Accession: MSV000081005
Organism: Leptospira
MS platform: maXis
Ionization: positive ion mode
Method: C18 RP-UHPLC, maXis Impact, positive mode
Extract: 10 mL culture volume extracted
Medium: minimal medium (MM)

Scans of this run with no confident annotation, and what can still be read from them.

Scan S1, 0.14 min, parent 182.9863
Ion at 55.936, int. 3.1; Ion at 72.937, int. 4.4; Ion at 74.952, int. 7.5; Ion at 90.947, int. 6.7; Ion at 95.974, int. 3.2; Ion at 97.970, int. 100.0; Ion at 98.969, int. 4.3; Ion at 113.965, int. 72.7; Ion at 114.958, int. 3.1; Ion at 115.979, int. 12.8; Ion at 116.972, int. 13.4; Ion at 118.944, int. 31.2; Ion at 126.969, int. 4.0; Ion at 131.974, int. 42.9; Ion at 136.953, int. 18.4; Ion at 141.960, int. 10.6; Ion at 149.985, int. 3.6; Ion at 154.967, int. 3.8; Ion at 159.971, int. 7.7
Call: Likely inorganic or metal-containing ion. Confidence 0.80.

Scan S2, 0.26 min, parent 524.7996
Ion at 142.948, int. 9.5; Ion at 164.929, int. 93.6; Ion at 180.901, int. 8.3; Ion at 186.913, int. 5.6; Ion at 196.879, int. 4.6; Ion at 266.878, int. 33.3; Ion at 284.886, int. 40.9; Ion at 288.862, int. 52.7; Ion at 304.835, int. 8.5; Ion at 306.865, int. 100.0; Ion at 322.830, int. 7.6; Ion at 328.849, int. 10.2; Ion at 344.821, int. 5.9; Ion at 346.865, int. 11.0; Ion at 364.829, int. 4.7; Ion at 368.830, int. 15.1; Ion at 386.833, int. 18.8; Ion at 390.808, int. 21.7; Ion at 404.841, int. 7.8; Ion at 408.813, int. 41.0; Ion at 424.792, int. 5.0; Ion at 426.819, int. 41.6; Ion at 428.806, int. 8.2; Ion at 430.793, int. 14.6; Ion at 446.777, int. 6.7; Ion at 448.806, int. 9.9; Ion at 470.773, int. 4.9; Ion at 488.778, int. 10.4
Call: Likely inorganic or metal-containing ion. Confidence 0.80.

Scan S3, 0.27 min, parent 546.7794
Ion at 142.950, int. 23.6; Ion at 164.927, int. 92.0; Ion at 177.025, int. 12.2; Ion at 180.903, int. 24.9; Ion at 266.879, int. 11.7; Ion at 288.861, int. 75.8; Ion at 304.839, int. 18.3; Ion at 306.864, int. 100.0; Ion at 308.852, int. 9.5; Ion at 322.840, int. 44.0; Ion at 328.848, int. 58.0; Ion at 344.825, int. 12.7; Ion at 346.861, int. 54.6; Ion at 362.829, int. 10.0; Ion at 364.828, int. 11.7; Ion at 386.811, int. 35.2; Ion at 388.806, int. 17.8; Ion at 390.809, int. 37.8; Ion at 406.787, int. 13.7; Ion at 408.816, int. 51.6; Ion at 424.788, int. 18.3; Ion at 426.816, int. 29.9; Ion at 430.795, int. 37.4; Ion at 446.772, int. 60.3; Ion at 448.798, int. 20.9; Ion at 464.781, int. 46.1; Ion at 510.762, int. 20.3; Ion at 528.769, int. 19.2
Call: Likely inorganic or metal-containing ion. Confidence 0.80.

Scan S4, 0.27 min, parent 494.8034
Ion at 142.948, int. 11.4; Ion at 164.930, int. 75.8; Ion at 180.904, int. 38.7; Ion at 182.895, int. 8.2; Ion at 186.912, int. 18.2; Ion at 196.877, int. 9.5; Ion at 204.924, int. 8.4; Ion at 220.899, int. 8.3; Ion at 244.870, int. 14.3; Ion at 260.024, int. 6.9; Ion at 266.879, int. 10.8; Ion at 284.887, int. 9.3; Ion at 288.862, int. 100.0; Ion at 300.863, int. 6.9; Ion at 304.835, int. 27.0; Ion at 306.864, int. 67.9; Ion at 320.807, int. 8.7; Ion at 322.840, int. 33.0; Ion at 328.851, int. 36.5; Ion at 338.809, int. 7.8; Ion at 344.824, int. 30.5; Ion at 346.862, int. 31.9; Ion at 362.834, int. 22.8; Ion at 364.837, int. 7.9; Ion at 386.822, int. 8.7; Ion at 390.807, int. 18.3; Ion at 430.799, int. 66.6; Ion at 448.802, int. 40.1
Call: Likely inorganic or metal-containing ion. Confidence 0.80.

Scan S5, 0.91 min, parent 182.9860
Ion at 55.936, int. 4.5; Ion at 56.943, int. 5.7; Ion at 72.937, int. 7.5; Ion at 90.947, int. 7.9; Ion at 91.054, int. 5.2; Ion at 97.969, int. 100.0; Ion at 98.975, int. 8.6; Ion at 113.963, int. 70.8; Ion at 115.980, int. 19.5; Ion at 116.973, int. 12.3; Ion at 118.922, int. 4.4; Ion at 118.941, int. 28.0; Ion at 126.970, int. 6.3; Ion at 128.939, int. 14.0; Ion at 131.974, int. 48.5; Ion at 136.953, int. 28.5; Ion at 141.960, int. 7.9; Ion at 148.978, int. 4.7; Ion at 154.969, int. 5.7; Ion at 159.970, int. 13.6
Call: Likely inorganic or metal-containing ion. Confidence 0.80.

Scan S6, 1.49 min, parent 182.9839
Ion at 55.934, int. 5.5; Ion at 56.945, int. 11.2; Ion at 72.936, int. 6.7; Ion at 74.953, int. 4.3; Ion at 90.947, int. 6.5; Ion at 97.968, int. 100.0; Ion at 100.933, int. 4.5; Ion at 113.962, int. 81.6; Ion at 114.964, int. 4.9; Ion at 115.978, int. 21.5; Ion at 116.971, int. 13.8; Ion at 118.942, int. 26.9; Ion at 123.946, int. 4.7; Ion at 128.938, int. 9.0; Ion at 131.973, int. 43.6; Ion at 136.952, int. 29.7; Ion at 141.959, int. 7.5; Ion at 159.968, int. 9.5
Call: Likely inorganic or metal-containing ion. Confidence 0.80.

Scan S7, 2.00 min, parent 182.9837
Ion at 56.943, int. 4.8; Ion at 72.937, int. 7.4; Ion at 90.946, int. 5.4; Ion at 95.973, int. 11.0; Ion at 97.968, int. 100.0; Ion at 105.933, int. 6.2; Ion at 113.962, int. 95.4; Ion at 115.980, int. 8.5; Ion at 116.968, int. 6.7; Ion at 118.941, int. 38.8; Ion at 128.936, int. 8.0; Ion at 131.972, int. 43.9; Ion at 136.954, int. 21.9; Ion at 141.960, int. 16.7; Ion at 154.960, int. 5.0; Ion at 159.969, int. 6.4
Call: Likely inorganic or metal-containing ion. Confidence 0.80.

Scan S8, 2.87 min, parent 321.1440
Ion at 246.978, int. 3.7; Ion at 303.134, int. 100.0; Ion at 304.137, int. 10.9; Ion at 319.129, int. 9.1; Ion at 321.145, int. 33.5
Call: Best ion formula, uncertain: C14H22N2NaO5+. This ion alone may not settle the call. Confidence 0.79.
Peak formulas, by exact mass: 303.134 C14H20N2NaO4+; 321.145 C14H22N2NaO5+ precursor
